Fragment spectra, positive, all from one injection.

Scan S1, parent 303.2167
(89.0232 m/z, 99) = C3H5O3+; (145.0858 m/z, 100) = C7H13O3+; (146.0889 m/z, 7); (201.1484 m/z, 20) = C11H21O3+
-> [M+H]+ of C16H30O5, probably dibutyl 2-butoxybutanedioate, CCCCOC(=O)CC(OCCCC)C(=O)OCCCC. Eluted at 396 s.
Chance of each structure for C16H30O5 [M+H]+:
  dibutyl 2-butoxybutanedioate, CCCCOC(=O)CC(OCCCC)C(=O)OCCCC, p=0.72
  bis(2-methylpropyl) 2-(2-methylpropoxy)butanedioate, CC(C)COC(=O)CC(OCC(C)C)C(=O)OCC(C)C, p=0.03
  none of these, p=0.25

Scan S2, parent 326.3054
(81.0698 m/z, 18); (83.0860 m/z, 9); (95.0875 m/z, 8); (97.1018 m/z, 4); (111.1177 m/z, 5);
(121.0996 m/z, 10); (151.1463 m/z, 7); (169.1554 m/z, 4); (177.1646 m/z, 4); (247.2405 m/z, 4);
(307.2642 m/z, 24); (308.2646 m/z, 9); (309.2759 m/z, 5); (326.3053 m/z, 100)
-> Ion formula C20H40NO2+; adduct and structure open. Eluted at 410 s.

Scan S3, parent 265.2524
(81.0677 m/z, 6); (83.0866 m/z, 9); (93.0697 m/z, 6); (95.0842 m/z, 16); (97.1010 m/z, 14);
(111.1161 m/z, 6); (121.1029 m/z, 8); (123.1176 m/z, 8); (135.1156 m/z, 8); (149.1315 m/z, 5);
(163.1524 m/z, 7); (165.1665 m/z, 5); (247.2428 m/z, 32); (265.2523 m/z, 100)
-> Ion formula C18H33O+; adduct and structure open. This scan alone may not settle the call. Eluted at 383 s.

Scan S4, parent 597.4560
(85.1010 m/z, 13) = C6H13+; (89.0589 m/z, 53) = C4H9O2+; (133.0851 m/z, 68) = C6H13O3+; (177.1105 m/z, 31); (183.2111 m/z, 22) = C13H27+;
(221.1377 m/z, 16) = C10H21O5+; (227.2357 m/z, 12) = C15H31O+; (271.2620 m/z, 21) = C17H35O2+; (311.2578 m/z, 24) = C19H35O3+; (315.2916 m/z, 13);
(415.2537 m/z, 31) = C18H39O10+; (416.2632 m/z, 9); (595.2548 m/z, 33); (597.4573 m/z, 100) = C31H65O10+ precursor
-> C31H65O10+; most likely C31H64O10 as [M+H]+. No structure assigned. Class: Organooxygen compounds. Eluted at 405 s.
Chance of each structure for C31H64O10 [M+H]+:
  CCCCCCCCCCCCCOCCOCCOCCOCCOCCOCCOCCOCCOCCO, p=0.35
  CCCCCCCCCCC(C)COCCOCCOCCOCCOCCOCCOCCOCCOCCO, p=0.04
  CC(C)CCCCCCCCCCOCCOCCOCCOCCOCCOCCOCCOCCOCCO, p=0.04
  CCCCCCCC(CCCCC)OCCOCCOCCOCCOCCOCCOCCOCCOCCO, p=0.03
  none of these, p=0.54

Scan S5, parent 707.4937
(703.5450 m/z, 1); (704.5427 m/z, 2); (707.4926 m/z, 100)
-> Ion formula C35H72NaO12+; adduct and structure open. This ion alone may not settle the call. Eluted at 401 s.

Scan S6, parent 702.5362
(85.1009 m/z, 4) = C6H13+; (89.0594 m/z, 16) = C4H9O2+; (99.1163 m/z, 2) = C7H15+; (113.1306 m/z, 3); (117.0911 m/z, 3) = C6H13O2+;
(127.1479 m/z, 2) = C9H19+; (133.0856 m/z, 20) = C6H13O3+; (177.1116 m/z, 11) = C8H17O4+; (221.1389 m/z, 3) = C10H21O5+; (363.2884 m/z, 4) = C23H39O3+;
(503.3142 m/z, 2); (685.5101 m/z, 12) = C35H73O12+ (NH3 lost); (686.5177 m/z, 5); (702.5380 m/z, 100) = C35H76NO12+ precursor
-> Tentatively CCCCCCCCCCCCCOCCOCCOCCOCCOCCOCCOCCOCCOCCOCCOCCO or a related isomer (C35H72O12, [M+NH4]+). Class: Organooxygen compounds. Eluted at 395 s.
Chance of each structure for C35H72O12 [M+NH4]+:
  CCCCCCCCCCCCCOCCOCCOCCOCCOCCOCCOCCOCCOCCOCCOCCO, p=0.41
  CC(C)CCCCCCCCCCOCCOCCOCCOCCOCCOCCOCCOCCOCCOCCOCCO, p=0.07
  none of these, p=0.52

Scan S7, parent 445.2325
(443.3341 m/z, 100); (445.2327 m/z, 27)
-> Ion formula C20H39NaO7P+; adduct and structure open. This ion alone may not settle the call. Some main peaks are unassigned, so the spectrum may be mixed. Eluted at 399 s.

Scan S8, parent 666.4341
(184.0731 m/z, 100) = C5H15NO4P+; (663.4642 m/z, 37); (664.4680 m/z, 17); (666.4354 m/z, 72) = C33H65NO10P+ precursor
-> Likely the lipid PC 25:1;O2 (C33H64NO10P, [M+H]+). Eluted at 379 s.

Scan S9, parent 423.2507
(134.9839 m/z, 12) = C3H4O4P+; (152.9946 m/z, 27) = C3H6O5P+; (162.9792 m/z, 21) = C4H4O5P+; (180.9895 m/z, 100) = C4H6O6P+; (181.9929 m/z, 5);
(199.0000 m/z, 22) = C4H8O7P+; (237.0523 m/z, 33) = C8H14O6P+; (239.1482 m/z, 5); (293.1144 m/z, 23) = C12H22O6P+; (311.1256 m/z, 17) = C12H24O7P+;
(349.1779 m/z, 13) = C16H30O6P+ (C4H10O lost); (367.1873 m/z, 24) = C16H32O7P+ (C4H8 lost); (421.3539 m/z, 5); (423.2512 m/z, 27) = C20H40O7P+ precursor
-> [M+H]+ of C20H39O7P, probably dibutyl 2-dibutoxyphosphorylbutanedioate, CCCCOC(=O)CC(C(=O)OCCCC)P(=O)(OCCCC)OCCCC. Eluted at 397 s.
Chance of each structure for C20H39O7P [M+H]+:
  dibutyl 2-dibutoxyphosphorylbutanedioate, CCCCOC(=O)CC(C(=O)OCCCC)P(=O)(OCCCC)OCCCC, p=0.76
  none of these, p=0.24

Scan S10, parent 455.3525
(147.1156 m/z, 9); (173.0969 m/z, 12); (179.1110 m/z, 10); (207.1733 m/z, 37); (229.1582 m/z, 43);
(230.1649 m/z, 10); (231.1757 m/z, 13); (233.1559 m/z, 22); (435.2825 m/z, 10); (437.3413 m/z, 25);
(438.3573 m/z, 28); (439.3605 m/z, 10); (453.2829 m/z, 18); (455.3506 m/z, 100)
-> Ion formula C30H47O3+; adduct and structure open. Eluted at 406 s.

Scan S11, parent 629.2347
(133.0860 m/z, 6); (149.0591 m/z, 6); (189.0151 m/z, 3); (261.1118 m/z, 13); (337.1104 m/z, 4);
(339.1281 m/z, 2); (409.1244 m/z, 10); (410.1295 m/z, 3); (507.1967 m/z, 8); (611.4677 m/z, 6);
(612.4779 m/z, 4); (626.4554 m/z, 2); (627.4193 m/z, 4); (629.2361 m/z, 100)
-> Small ions: 133.0860 C6H13O3+. Formula: undetermined. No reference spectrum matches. Eluted at 413 s.

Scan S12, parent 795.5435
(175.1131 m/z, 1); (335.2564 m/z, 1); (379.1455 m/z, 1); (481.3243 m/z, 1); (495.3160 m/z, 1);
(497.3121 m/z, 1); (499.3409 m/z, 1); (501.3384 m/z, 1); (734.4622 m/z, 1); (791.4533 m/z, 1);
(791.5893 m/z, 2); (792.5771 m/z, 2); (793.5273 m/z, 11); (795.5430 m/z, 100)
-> Tentative composition C39H80NaO14+. This ion alone may not settle the call. Eluted at 379 s.

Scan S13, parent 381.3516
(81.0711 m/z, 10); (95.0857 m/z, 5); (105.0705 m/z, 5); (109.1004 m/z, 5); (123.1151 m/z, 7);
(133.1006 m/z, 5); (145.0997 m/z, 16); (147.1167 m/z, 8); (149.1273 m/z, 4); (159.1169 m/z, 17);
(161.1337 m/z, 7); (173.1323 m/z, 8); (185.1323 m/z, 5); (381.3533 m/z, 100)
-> Small ions: 173.1323 C13H17+, 159.1169 C12H15+, 147.1167 C11H15+, 133.1006 C10H13+, 109.1004 C8H13+, 95.0857 C7H11+. Formula: undetermined. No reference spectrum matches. Eluted at 407 s.

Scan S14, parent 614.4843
(85.1018 m/z, 5) = C6H13+; (89.0597 m/z, 19) = C4H9O2+; (99.1159 m/z, 3) = C7H15+; (111.1160 m/z, 2) = C8H15+; (113.1315 m/z, 5) = C8H17+;
(133.0854 m/z, 26) = C6H13O3+; (134.0908 m/z, 2); (177.1127 m/z, 9) = C8H17O4+; (183.2115 m/z, 3); (227.2348 m/z, 2);
(415.2536 m/z, 3) = C18H39O10+; (597.4605 m/z, 27); (598.4532 m/z, 9) = C30H64NO10+ (CH4 lost); (614.4834 m/z, 100) = C31H68NO10+ precursor
-> Ion formula C31H68NO10+; adduct and structure open. Eluted at 390 s.

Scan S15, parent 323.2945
(81.0695 m/z, 19) = C6H9+; (83.0868 m/z, 13); (87.0443 m/z, 16) = C4H7O2+; (95.0853 m/z, 23) = C7H11+; (97.1002 m/z, 12) = C7H13+;
(109.0991 m/z, 11); (121.1026 m/z, 15); (123.1167 m/z, 17) = C9H15+; (135.1172 m/z, 19) = C10H15+; (149.1314 m/z, 11) = C11H17+;
(287.2737 m/z, 14) = C21H35+ (2 H2O lost); (305.2831 m/z, 14) = C21H37O+ (H2O lost); (321.2416 m/z, 23); (323.2947 m/z, 100) = C21H39O2+ precursor
-> Ion formula C21H39O2+; adduct and structure open. This scan alone may not settle the call. Eluted at 394 s.

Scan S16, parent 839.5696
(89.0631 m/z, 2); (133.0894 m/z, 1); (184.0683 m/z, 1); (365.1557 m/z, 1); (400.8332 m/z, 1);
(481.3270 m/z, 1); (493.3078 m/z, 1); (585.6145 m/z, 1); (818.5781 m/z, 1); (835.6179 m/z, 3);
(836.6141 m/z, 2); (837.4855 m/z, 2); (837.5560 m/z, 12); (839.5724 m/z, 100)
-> Tentative composition C41H84NaO15+. This ion alone may not settle the call. Eluted at 380 s.

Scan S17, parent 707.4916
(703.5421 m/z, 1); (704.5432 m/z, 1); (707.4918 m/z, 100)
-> Ion formula C35H72NaO12+; adduct and structure open. This ion alone may not settle the call. Eluted at 395 s.

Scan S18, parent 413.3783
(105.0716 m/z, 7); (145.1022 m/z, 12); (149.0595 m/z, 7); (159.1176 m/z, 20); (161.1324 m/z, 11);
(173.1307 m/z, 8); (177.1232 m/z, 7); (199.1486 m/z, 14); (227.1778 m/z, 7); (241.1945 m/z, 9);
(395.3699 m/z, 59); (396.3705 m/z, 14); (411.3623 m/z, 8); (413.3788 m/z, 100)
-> Tentative composition C29H49O+. Eluted at 405 s.

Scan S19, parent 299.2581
(81.0698 m/z, 8) = C6H9+; (83.0851 m/z, 8) = C6H11+; (95.0845 m/z, 7) = C7H11+; (97.1003 m/z, 9) = C7H13+; (109.1010 m/z, 8) = C8H13+;
(111.1160 m/z, 7) = C8H15+; (123.1172 m/z, 8) = C9H15+; (125.1318 m/z, 5) = C9H17+; (141.1270 m/z, 29) = C9H17O+; (245.2257 m/z, 10) = C18H29+ (3 H2O lost);
(253.2531 m/z, 16) = C17H33O+ (CH2O2 lost); (263.2382 m/z, 19); (281.2491 m/z, 14); (299.2588 m/z, 100) = C18H35O3+ precursor
-> C18H35O3+; most likely C18H34O3 as [M+H]+. No structure assigned. Class: Fatty Acyls. Eluted at 393 s.
Chance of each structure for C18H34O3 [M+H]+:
  10-Oxooctadecanoic acid, CCCCCCCCC(=O)CCCCCCCCC(=O)O, p=0.26
  FA 18:1+1O, CCCCCCCCC1OC1CCCCCCCC(=O)O, p=0.05
  none of these, p=0.69

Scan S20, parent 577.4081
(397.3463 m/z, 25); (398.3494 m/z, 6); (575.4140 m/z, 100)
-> Tentative composition C34H57O7+. This scan alone may not settle the call. Some main peaks are unassigned, so the spectrum may be mixed. Eluted at 412 s.

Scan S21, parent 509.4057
(85.1010 m/z, 15) = C6H13+; (89.0596 m/z, 69); (99.1170 m/z, 11) = C7H15+; (113.1324 m/z, 12) = C8H17+; (133.0858 m/z, 100);
(177.1111 m/z, 48); (183.2091 m/z, 19); (221.1382 m/z, 18); (227.2397 m/z, 10); (271.2614 m/z, 16) = C17H35O2+;
(283.1746 m/z, 9) = C12H27O7+; (315.2895 m/z, 14) = C19H39O3+; (327.2011 m/z, 66) = C14H31O8+; (509.4052 m/z, 95) = C27H57O8+ precursor
-> C27H57O8+; most likely C27H56O8 as [M+H]+. No structure assigned. Eluted at 400 s.
Chance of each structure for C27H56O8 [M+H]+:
  CCCCCCCCCCCCCOCCOCCOCCOCCOCCOCCOCCO, p=0.27
  CC(C)CCCCCCCCCCOCCOCCOCCOCCOCCOCCOCCO, p=0.11
  none of these, p=0.62

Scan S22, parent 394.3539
(85.1018 m/z, 4) = C6H13+; (89.0598 m/z, 28); (133.0860 m/z, 19); (151.0948 m/z, 6); (177.1133 m/z, 9);
(183.2114 m/z, 4); (195.1234 m/z, 51); (377.3267 m/z, 100) = C21H45O5+ (NH3 lost); (378.3293 m/z, 21)
-> C21H48NO5+; most likely C21H44O5 as [M+NH4]+. No structure assigned. This scan alone may not settle the call. Eluted at 409 s.
Chance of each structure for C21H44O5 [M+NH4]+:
  2-[2-[2-(2-tridecoxyethoxy)ethoxy]ethoxy]ethanol, CCCCCCCCCCCCCOCCOCCOCCOCCO, p=0.19
  2-[2-[2-[2-(11-methyldodecoxy)ethoxy]ethoxy]ethoxy]ethanol, CC(C)CCCCCCCCCCOCCOCCOCCOCCO, p=0.08
  CCCCCCCCCC(C)CCOCCOCCOCCOCCO (in silico), p=0.03
  none of these, p=0.70

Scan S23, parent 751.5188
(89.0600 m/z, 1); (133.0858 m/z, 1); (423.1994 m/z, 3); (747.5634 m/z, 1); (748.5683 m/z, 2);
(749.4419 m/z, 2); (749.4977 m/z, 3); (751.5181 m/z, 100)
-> Tentative composition C37H76NaO13+. This ion alone may not settle the call. Eluted at 383 s.

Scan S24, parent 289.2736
(85.1008 m/z, 21) = C6H13+; (89.0601 m/z, 52); (90.0623 m/z, 4); (99.1177 m/z, 9); (107.0696 m/z, 100) = C4H11O3+;
(113.1338 m/z, 4); (127.1472 m/z, 13) = C9H19+; (167.0982 m/z, 4); (183.2111 m/z, 6) = C13H27+; (289.2761 m/z, 6) = C17H37O3+ precursor
-> C17H37O3+; most likely C17H36O3 as [M+H]+. No structure assigned. This scan alone may not settle the call. Eluted at 410 s.

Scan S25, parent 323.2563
(97.1013 m/z, 3) = C7H13+; (111.0795 m/z, 3) = C7H11O+; (121.1009 m/z, 3) = C9H13+; (135.1156 m/z, 3) = C10H15+; (153.1275 m/z, 2) = C10H17O+;
(171.1368 m/z, 3) = C10H19O2+; (177.1652 m/z, 3); (191.1785 m/z, 3); (247.2440 m/z, 8); (265.2516 m/z, 18) = C18H33O+ (H3NaO2 lost);
(283.2638 m/z, 24) = C18H35O2+ (HNaO lost); (284.2679 m/z, 4); (321.2385 m/z, 7); (323.2552 m/z, 100) = C18H36NaO3+ precursor
-> Tentative composition C18H36NaO3+. Eluted at 381 s.

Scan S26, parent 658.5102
(85.1010 m/z, 6) = C6H13+; (87.0451 m/z, 2); (89.0594 m/z, 18) = C4H9O2+; (117.0887 m/z, 2); (133.0858 m/z, 15) = C6H13O3+;
(177.1117 m/z, 8) = C8H17O4+; (183.2131 m/z, 3); (271.2658 m/z, 2); (355.2841 m/z, 2) = C21H39O4+; (459.2803 m/z, 2) = C20H43O11+;
(641.4872 m/z, 19); (642.4858 m/z, 7); (643.4847 m/z, 2); (658.5098 m/z, 100)
-> Ion formula C33H72NO11+; adduct and structure open. Class: Organooxygen compounds. This scan alone may not settle the call. Eluted at 403 s.

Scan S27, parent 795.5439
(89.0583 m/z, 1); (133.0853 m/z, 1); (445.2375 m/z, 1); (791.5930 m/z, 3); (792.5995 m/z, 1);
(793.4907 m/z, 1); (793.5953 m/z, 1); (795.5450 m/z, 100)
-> Tentative composition C39H80NaO14+. This ion alone may not settle the call. Eluted at 400 s.

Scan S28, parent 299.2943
(81.0697 m/z, 98) = C6H9+; (84.0891 m/z, 13); (95.0845 m/z, 100) = C7H11+; (97.1012 m/z, 38) = C7H13+; (109.1000 m/z, 69) = C8H13+;
(110.1022 m/z, 20); (111.1151 m/z, 31); (123.1158 m/z, 61) = C9H15+; (137.1308 m/z, 30); (152.1646 m/z, 14);
(235.2366 m/z, 14); (263.2750 m/z, 34); (281.2855 m/z, 40); (299.2943 m/z, 15) = C19H39O2+ precursor
-> Ion formula C19H39O2+; adduct and structure open. This scan alone may not settle the call. Eluted at 412 s.

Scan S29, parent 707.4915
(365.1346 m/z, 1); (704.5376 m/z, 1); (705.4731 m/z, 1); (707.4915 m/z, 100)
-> Tentative composition C35H72NaO12+. This ion alone may not settle the call. Eluted at 388 s.

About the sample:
Organism or sample type: Homo sapiens
Acquired on: maXis
Material: feces
Data set: Danone fermentation study
Accession: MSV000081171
